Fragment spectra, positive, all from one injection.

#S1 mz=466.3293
dominant, > 50 %: 466.330 [C23H49NO6P+ (precursor)] | intermediate, 15–50 %: 294.316 [C20H40N+] | minor, ≤ 15 %: 111.118 [C8H15+] 142.019 167.139 173.026 198.045 225.038 292.301 [C20H38N+] 299.054 312.285 312.324 [C20H42NO+] 328.109 373.104 393.298 397.304 [C20H46O5P+] 425.299 [C21H46O6P+] 434.515 444.302 448.282 448.316 [C23H47NO5P+] 456.754
ID: Best ion formula, uncertain: C23H49NO6P+. Observed at 6.8 min.

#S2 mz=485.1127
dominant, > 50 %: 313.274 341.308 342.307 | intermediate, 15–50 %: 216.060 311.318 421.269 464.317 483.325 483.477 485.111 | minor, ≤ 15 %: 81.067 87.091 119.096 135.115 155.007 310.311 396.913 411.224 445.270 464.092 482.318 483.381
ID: Best ion formula, uncertain: C23H21F3N2NaO3S+. Another ion of the same compound would help confirm this. Some main peaks are unassigned, so the spectrum may be mixed. Observed at 6.8 min.

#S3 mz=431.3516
dominant, > 50 %: 151.074 [C9H11O2+] 431.353 [C28H47O3+ (precursor)] | minor, ≤ 15 %: 95.088 97.102 123.117 152.077 178.094 189.091 191.105 [C12H15O2+] 193.120 203.078 203.109 204.108 217.121 221.121 231.137 [C15H19O2+] 311.292 [C20H39O2+] 337.204 411.818 413.343 [C28H45O2+] 429.323 429.373
ID: Best ion formula, uncertain: C28H47O3+. Observed at 6.6 min.

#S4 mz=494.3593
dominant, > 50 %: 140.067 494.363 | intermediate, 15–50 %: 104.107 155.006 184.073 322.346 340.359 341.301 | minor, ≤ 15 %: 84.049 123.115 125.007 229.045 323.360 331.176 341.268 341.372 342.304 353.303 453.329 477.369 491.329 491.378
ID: Best ion formula, uncertain: C25H53NO6P+. This scan alone may not settle the call. Observed at 6.7 min.

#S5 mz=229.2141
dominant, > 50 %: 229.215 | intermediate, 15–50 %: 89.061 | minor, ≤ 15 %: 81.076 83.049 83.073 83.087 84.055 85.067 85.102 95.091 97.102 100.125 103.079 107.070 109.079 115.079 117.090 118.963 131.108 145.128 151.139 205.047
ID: Formula: undetermined. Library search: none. Observed at 6.8 min.

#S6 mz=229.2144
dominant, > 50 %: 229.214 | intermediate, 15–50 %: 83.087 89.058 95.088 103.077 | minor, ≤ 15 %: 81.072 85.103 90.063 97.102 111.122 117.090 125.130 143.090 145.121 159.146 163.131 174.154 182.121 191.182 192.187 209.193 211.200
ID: The ion is C14H29O2+. This scan alone may not settle the call. Observed at 6.8 min.

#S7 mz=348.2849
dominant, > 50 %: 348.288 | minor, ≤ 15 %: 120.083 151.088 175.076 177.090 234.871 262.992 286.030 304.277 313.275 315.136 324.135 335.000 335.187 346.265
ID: Best ion formula, uncertain: C20H39NNaO2+. Another ion of the same compound would help confirm this. Observed at 6.8 min.

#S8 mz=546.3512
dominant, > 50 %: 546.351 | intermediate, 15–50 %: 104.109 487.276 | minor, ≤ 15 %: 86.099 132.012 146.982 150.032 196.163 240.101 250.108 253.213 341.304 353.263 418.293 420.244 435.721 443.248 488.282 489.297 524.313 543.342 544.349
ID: A weak lead: LPC 18:0, C26H54NO7P, [M+Na]+. Observed at 6.9 min.

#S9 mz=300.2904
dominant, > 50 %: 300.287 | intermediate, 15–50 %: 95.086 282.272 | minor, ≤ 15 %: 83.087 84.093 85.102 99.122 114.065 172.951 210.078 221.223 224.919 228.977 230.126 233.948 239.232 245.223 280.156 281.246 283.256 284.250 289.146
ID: Best ion formula, uncertain: C18H38NO2+. Observed at 6.6 min.

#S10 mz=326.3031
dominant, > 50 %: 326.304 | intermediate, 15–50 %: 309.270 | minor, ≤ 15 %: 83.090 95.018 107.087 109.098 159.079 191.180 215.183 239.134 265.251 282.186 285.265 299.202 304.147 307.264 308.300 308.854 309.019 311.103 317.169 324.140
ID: Best ion formula, uncertain: C20H40NO2+. This scan alone may not settle the call. Observed at 6.7 min.

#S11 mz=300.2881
dominant, > 50 %: 300.286 [C18H38NO2+ (precursor)] | minor, ≤ 15 %: 83.089 84.081 [C5H10N+] 85.105 92.941 95.086 [C7H11+] 97.100 109.100 111.124 152.061 156.036 192.954 197.066 216.971 239.236 [C16H31O+] 253.251 [C17H33O+] 254.031 262.756 281.248 282.276 283.263 [C18H35O2+] 284.259 [C17H34NO2+]
ID: Likely Palmitoylethanolamide, CCCCCCCCCCCCCCCC(=O)NCCO or a close isomer (C18H37NO2, [M+H]+). Observed at 6.6 min.
Possible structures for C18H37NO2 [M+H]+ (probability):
- Palmitoylethanolamide, CCCCCCCCCCCCCCCC(=O)NCCO 26%
- other 74%

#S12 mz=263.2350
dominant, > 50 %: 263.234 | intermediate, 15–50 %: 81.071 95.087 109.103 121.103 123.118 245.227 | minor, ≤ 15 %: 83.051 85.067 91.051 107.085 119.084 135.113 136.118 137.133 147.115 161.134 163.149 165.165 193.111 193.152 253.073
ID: By mass alone: 107.085 C8H11+. Formula: undetermined. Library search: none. Observed at 6.6 min.

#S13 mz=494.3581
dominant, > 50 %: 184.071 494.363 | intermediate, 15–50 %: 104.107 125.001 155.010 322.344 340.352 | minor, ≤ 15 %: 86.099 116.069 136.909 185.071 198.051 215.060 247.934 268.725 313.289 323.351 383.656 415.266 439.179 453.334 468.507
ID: Best ion formula, uncertain: C25H53NO6P+. This scan alone may not settle the call. Observed at 6.6 min.

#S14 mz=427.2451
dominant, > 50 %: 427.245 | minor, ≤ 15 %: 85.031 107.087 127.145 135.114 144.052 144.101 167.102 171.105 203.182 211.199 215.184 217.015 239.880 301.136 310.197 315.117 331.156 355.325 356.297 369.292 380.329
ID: Best ion formula, uncertain: C24H36NaO5+. This spectrum alone may not be enough to confirm it. Observed at 7.0 min.

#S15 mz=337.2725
dominant, > 50 %: 337.272 [C21H37O3+ (precursor)] | minor, ≤ 15 %: 79.056 81.071 [C6H9+] 85.064 [C5H9O+] 95.087 96.089 99.080 [C6H11O+] 105.047 107.086 [C8H11+] 109.102 [C8H13+] 125.076 127.112 [C8H15O+] 135.113 137.131 [C10H17+] 138.137 164.151 209.171 240.230 245.224 [C18H29+] 252.115 263.237 [C18H31O+] 335.247
ID: Best ion formula, uncertain: C21H37O3+. Observed at 6.7 min.

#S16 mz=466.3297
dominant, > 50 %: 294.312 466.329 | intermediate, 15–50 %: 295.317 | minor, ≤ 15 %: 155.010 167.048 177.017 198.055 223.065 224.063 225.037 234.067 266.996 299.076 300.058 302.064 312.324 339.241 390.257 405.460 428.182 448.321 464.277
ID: Best ion formula, uncertain: C23H49NO6P+. Observed at 6.8 min.

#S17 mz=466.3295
dominant, > 50 %: 466.328 [C23H49NO6P+ (precursor)] | intermediate, 15–50 %: 294.313 [C20H40N+] 295.320 | minor, ≤ 15 %: 81.071 142.025 [C2H9NO4P+] 149.093 154.998 194.023 225.041 268.252 312.323 [C20H42NO+] 313.275 [C19H37O3+] 348.265 [C18H39NO3P+] 356.075 407.938 419.943 423.280 425.276 425.306 448.319 [C23H47NO5P+] 449.350 464.111
ID: Ion C23H49NO6P+, likely [M+H]+ of C23H48NO6P; structure open. Observed at 6.9 min.

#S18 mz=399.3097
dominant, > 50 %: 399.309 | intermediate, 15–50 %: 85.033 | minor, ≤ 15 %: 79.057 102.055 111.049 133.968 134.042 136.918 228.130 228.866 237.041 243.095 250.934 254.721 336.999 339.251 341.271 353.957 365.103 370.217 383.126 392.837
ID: Best ion formula, uncertain: C21H44NaO5+. Another ion of the same compound would help confirm this. Observed at 6.6 min.

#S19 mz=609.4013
dominant, > 50 %: 151.074 [C9H11O2+] | intermediate, 15–50 %: 175.076 [C11H11O2+] 191.107 [C12H15O2+] 217.084 [C13H13O3+] 291.088 [C15H15O6+] 327.171 [C24H23O+] 415.349 433.360 573.377 [C34H53O7+] | minor, ≤ 15 %: 123.010 141.019 [C6H5O4+] 152.080 159.032 177.087 205.123 [C13H17O2+] 247.093 430.378 473.217 489.209 493.703 498.376 591.634
ID: Best ion formula, uncertain: C34H57O9+. Observed at 6.5 min.

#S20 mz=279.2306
dominant, > 50 %: 279.230 [C18H31O2+ (precursor)] | intermediate, 15–50 %: 81.072 95.086 [C7H11+] 109.101 [C8H13+] 123.115 [C9H15+] | minor, ≤ 15 %: 93.070 [C7H9+] 97.103 124.123 135.113 137.123 147.115 [C11H15+] 149.126 161.136 163.106 165.123 169.119 173.132 191.141 [C13H19O+] 195.137 [C12H19O2+] 209.156 237.182 261.212
ID: Best ion formula, uncertain: C18H31O2+. Observed at 6.8 min.

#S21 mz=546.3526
dominant, > 50 %: 546.354 [C26H54NNaO7P+ (precursor)] | intermediate, 15–50 %: 104.108 487.281 [C23H45NaO7P+] | minor, ≤ 15 %: 86.098 87.105 140.065 146.981 [C2H5NaO4P+] 244.156 293.178 311.190 329.204 341.307 342.316 [C24H40N+] 374.361 [C22H48NO3+] 423.805 457.065 487.192 488.279 489.279 543.348 543.865 544.364
ID: Likely the lipid LPC 18:0 (C26H54NO7P, [M+Na]+). This scan alone may not settle the call. Observed at 7.0 min.

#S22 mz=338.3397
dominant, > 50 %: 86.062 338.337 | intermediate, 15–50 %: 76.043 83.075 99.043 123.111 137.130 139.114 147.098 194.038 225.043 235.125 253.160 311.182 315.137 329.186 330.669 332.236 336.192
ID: Best ion formula, uncertain: C22H44NO+. This scan alone may not settle the call. Observed at 7.0 min.

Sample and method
Organism: Homo sapiens
MS platform: impact
Time: day 18
Extract: ethanol-water (9:1)
Method: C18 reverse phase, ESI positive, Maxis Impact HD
Material: feces
Clinical group: healthy
Dataset: Malawi Legume Study
Tags: Stool, metabolomics
MassIVE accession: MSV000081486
